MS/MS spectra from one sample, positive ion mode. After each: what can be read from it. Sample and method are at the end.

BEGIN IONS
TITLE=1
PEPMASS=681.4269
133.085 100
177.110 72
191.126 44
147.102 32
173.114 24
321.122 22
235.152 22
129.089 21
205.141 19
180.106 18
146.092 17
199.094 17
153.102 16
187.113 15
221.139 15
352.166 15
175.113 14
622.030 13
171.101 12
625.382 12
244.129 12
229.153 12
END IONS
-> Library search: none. No confident formula. By mass alone: 171.101 C9H15O3+, 153.102 C8H13N2O+, 147.102 C7H15O3+, 146.092 C5H12N3O2+. Retention 442 s.

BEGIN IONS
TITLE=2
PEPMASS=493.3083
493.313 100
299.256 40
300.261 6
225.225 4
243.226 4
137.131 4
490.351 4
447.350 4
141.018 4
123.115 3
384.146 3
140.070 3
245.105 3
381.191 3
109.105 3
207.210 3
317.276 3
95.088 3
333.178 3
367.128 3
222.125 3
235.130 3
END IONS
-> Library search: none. No confident formula. By mass alone: 141.018 C6H5O4+. Retention 511 s.

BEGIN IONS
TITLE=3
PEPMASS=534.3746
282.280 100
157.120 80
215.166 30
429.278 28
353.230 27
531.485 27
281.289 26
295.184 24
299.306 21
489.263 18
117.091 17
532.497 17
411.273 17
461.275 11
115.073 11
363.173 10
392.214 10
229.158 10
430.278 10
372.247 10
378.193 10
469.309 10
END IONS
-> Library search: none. No confident formula. By mass alone: 117.091 C6H13O2+. Retention 612 s.

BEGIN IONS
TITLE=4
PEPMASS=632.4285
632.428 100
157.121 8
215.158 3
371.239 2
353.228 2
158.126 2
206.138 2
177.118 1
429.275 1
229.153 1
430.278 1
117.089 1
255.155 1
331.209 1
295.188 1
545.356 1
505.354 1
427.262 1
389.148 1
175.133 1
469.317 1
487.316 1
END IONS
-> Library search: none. Tentative formulas, best first: C32H62N3O7S+ (score 0.41, explains 85%). Retention 661 s.

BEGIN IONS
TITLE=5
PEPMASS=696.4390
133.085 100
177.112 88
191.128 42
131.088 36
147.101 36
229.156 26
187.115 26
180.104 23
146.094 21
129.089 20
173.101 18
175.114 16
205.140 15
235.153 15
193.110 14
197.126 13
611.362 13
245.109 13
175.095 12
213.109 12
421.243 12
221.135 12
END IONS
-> [M+NH4]+ of C30H62O16; a weak lead is HO-PEG15-OH, OCCOCCOCCOCCOCCOCCOCCOCCOCCOCCOCCOCCOCCOCCOCCO or something close to it. Confidence 0.52. Retention 440 s.
Possible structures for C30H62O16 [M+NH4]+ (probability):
HO-PEG15-OH, OCCOCCOCCOCCOCCOCCOCCOCCOCCOCCOCCOCCOCCOCCOCCO 0.44
other 0.56
Peak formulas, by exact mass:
611.362: C29H55O13+
235.153: C11H23O5+
191.128: C9H19O4+
177.112: C8H17O4+
147.101: C7H15O3+
133.085: C6H13O3+

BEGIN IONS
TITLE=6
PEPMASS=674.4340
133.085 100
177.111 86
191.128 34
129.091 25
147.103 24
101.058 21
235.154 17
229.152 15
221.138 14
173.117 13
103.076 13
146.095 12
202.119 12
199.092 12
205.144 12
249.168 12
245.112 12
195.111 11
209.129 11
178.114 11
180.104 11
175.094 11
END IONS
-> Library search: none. No confident formula. By mass alone: 173.117 C9H17O3+, 133.085 C6H13O3+, 129.091 C7H13O2+, 103.076 C5H11O2+. Retention 442 s.

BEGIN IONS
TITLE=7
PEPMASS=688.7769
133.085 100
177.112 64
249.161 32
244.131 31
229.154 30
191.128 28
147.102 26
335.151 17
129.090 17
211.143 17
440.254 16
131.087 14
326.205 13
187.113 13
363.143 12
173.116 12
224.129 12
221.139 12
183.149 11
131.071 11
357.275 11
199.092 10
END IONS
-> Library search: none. No confident formula. By mass alone: 147.102 C7H15O3+, 133.085 C6H13O3+, 129.090 C7H13O2+. Retention 440 s.

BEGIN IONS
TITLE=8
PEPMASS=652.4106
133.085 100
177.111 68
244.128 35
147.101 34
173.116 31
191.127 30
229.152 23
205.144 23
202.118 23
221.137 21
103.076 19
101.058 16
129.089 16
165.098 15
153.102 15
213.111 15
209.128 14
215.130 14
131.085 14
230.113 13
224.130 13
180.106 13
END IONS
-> [M+NH4]+ of C28H58O15; a weak lead is HO-PEG14-OH, OCCOCCOCCOCCOCCOCCOCCOCCOCCOCCOCCOCCOCCOCCO or something close to it. Confidence 0.64. Retention 443 s.
Possible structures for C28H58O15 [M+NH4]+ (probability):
HO-PEG14-OH, OCCOCCOCCOCCOCCOCCOCCOCCOCCOCCOCCOCCOCCOCCO 0.47
other 0.53
Peak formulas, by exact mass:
221.137: C10H21O5+
215.130: C14H17NO+•
213.111: C11H17O4+
191.127: C9H19O4+
177.111: C8H17O4+
173.116: C9H17O3+
147.101: C7H15O3+
133.085: C6H13O3+
131.085: C10H11+
103.076: C5H11O2+

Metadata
Species: Cutibacterium acnes
Instrument: maXis
Preparation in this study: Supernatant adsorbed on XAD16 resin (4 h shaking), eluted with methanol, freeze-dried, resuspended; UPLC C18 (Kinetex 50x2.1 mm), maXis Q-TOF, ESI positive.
Material: culture supernatant XAD16 extract
Strain: KPA171202
Treatment: monoculture
Method: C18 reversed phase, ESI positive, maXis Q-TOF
Setting: anaerobic culture
Medium: BHI liquid medium
Project: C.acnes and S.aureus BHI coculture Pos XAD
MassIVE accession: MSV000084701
